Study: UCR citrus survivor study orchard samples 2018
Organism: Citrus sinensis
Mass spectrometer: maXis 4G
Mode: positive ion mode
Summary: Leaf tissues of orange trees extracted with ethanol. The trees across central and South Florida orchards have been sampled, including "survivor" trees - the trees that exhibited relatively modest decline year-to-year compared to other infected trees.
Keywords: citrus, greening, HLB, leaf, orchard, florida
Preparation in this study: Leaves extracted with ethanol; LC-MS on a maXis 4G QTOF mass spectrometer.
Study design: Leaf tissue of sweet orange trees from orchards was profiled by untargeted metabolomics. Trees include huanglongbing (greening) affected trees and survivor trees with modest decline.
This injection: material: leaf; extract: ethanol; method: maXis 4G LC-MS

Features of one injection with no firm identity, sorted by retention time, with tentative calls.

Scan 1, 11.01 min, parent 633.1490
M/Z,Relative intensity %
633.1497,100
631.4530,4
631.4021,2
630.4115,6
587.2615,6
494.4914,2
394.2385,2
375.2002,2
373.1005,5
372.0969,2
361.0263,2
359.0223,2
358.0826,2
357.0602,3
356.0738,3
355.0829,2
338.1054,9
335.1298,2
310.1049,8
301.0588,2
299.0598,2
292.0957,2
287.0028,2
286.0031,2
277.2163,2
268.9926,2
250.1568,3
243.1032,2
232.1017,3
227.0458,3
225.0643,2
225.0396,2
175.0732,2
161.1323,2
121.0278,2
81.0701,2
By mass alone: 161.1323 C12H17+, 81.0701 C6H9+.

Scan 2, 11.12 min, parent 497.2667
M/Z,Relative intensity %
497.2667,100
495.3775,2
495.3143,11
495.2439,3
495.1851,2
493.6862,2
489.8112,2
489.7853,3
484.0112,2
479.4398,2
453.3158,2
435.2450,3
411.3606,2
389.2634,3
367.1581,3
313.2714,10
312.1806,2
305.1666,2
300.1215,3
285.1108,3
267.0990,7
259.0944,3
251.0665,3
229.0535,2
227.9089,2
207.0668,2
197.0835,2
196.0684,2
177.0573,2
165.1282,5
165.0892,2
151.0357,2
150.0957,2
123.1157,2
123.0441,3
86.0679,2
By mass alone: 123.0441 C7H7O2+.

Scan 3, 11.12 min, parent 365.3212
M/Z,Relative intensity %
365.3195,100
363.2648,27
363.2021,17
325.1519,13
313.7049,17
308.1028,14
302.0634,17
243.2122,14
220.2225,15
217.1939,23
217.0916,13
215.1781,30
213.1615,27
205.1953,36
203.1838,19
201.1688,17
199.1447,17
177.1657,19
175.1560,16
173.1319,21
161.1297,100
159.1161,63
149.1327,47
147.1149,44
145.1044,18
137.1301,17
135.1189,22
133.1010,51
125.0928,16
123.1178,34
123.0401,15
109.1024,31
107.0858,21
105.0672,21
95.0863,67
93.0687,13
By mass alone: 173.1319 C13H17+, 159.1161 C12H15+, 149.1327 C11H17+, 133.1010 C10H13+, 107.0858 C8H11+.

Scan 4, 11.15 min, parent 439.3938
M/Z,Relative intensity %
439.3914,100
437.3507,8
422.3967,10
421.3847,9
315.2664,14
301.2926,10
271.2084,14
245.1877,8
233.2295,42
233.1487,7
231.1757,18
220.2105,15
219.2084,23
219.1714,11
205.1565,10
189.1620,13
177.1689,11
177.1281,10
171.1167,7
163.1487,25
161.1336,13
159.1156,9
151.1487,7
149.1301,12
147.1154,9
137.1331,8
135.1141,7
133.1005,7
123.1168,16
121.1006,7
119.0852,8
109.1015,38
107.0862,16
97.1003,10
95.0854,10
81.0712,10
The ion is C31H51O+.

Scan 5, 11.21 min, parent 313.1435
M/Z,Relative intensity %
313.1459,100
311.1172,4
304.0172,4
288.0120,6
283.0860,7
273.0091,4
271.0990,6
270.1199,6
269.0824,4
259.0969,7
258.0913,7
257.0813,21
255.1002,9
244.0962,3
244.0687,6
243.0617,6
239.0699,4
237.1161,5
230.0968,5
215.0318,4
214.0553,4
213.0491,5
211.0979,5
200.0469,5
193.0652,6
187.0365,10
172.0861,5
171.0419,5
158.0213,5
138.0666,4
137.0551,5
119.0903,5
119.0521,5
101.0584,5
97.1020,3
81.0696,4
Neutral losses: C4H8 to 257.0813. By mass alone: 172.0861 C10H10N3+, 81.0696 C6H9+.

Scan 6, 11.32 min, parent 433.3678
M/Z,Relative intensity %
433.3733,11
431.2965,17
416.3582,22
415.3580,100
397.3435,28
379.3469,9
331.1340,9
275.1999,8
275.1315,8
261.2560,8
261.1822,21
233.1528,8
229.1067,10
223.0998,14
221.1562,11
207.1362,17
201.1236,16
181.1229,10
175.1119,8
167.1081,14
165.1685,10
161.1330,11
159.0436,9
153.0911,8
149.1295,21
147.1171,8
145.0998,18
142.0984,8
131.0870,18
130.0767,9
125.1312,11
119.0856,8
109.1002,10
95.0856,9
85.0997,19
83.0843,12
Tentative composition C28H49O3+.

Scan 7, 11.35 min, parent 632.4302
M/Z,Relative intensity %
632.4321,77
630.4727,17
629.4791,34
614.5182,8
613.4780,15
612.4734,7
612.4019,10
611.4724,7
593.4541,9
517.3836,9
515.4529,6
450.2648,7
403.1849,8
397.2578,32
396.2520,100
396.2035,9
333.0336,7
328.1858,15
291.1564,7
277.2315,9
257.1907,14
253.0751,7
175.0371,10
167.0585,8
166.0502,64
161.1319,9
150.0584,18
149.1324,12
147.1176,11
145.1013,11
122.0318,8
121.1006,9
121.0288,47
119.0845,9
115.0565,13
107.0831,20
By mass alone: 161.1319 C12H17+, 149.1324 C11H17+, 145.1013 C11H13+, 121.1006 C9H13+.

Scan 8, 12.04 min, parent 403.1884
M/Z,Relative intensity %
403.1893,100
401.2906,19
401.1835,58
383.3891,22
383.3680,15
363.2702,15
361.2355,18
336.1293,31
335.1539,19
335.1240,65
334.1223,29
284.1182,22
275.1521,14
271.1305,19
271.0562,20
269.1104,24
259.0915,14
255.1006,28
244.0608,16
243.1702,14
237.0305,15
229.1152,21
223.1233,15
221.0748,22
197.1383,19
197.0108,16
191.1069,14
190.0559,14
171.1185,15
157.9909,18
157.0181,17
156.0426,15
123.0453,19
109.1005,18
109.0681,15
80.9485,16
Tentative composition C24H28NaO4+. Much of the strong signal is not assigned to this ion.
